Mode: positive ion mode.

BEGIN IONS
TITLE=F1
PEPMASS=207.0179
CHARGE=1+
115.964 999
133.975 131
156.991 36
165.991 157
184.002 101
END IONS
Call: Likely inorganic or metal-containing ion. Estimated probability 0.80. Observed at 14.3 min.

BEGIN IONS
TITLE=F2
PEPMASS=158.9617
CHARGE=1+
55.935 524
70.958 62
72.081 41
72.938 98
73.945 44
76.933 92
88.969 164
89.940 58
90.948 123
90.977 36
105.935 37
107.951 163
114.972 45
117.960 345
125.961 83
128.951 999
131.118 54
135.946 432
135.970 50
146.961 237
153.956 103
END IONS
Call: Likely inorganic or metal-containing ion. Estimated probability 0.80. Observed at 7.7 min.

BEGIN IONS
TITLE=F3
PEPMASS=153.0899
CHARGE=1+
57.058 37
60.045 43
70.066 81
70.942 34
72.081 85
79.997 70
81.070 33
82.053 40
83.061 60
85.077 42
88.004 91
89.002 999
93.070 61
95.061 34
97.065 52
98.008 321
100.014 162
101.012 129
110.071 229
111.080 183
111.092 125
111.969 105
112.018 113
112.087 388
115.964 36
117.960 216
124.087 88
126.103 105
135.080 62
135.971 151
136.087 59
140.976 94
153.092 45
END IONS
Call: Precursor loses C2H2O to 111.080. Observed at 11.6 min.

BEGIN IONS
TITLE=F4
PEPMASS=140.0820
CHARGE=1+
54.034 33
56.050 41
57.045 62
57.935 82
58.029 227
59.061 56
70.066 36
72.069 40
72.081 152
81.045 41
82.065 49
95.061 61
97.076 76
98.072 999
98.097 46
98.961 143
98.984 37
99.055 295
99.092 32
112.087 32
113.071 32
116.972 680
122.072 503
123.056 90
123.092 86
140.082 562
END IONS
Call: Likely formula C6H9N3O ([M+H]+, ion C6H10N3O+). Estimated probability 0.84. Observed at 11.6 min.
Assigned peaks: 56.050 = C3H6N+ loss of C3H4N2O; 57.045 = C2H5N2+ loss of C4H5NO; 58.029 = C2H4NO+ loss of C4H6N2; 59.061 = C2H7N2+ loss of C4H3NO; 72.081 = C4H10N+ loss of C2N2O; 81.045 = C4H5N2+ loss of C2H5NO; 82.065 = C5H8N+ loss of CH2N2O; 95.061 = C5H7N2+ loss of CH3NO; 97.076 = C5H9N2+ loss of HNCO; 98.072 = C4H8N3+ loss of C2H2O; 99.055 = C4H7N2O+ loss of C2H3N; 122.072 = C6H8N3+ loss of H2O; 123.056 = C6H7N2O+ loss of NH3; 140.082 = C6H10N3O+ precursor

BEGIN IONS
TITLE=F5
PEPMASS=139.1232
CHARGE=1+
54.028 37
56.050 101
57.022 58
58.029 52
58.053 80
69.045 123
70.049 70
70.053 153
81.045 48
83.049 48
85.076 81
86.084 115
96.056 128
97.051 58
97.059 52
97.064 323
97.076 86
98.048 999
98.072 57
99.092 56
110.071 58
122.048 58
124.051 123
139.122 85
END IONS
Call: No annotation. Observed at 11.6 min.

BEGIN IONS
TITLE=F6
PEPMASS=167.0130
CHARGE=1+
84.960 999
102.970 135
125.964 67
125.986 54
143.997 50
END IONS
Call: Likely inorganic or metal-containing ion. Estimated probability 0.80. Observed at 15.0 min.

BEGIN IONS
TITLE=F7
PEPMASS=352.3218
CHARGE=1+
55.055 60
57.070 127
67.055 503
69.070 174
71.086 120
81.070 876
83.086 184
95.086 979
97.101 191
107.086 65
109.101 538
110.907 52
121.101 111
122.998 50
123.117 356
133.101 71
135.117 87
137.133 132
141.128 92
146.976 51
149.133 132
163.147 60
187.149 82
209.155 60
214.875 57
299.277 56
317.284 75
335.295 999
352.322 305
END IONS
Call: A weak lead: FA 22:3, C22H38O2, [M+NH4]+. Estimated probability 0.50. Observed at 11.9 min.
Assigned peaks: 55.055 = C4H7+; 57.070 = C4H9+; 67.055 = C5H7+; 69.070 = C5H9+; 71.086 = C5H11+; 81.070 = C6H9+; 83.086 = C6H11+; 95.086 = C7H11+; 97.101 = C7H13+; 107.086 = C8H11+; 109.101 = C8H13+; 121.101 = C9H13+; 123.117 = C9H15+; 133.101 = C10H13+; 135.117 = C10H15+; 137.133 = C10H17+; 141.128 = C9H17O+; 149.133 = C11H17+; 187.149 = C14H19+; 209.155 = C13H21O2+; 317.284 = C22H37O+ loss of H2O + NH3; 335.295 = C22H39O2+ loss of NH3; 352.322 = C22H42NO2+ precursor

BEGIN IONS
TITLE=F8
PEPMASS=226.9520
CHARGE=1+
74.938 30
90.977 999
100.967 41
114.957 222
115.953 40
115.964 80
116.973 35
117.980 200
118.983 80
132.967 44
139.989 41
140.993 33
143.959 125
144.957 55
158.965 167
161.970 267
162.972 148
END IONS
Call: Likely inorganic or metal-containing ion. Estimated probability 0.80. Observed at 14.2 min.

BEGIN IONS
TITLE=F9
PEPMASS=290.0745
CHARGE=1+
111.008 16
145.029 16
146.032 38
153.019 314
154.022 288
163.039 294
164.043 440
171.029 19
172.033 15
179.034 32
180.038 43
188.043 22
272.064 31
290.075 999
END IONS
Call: Ion formula C15H13O6+; adduct and structure open. The selected precursor is its M+1 isotope peak. Observed at 7.1 min.

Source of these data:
Acquired on: Q Exactive
Preparation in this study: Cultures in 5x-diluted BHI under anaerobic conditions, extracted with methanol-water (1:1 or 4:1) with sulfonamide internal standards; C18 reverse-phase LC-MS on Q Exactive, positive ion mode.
Run details: run type: medium control; method: C18 reverse phase, positive mode, Q Exactive; extract: methanol-water (1:1); medium: diluted BHI (5x) with added chemical compounds; setting: anaerobic culture; time: 48 h
Title: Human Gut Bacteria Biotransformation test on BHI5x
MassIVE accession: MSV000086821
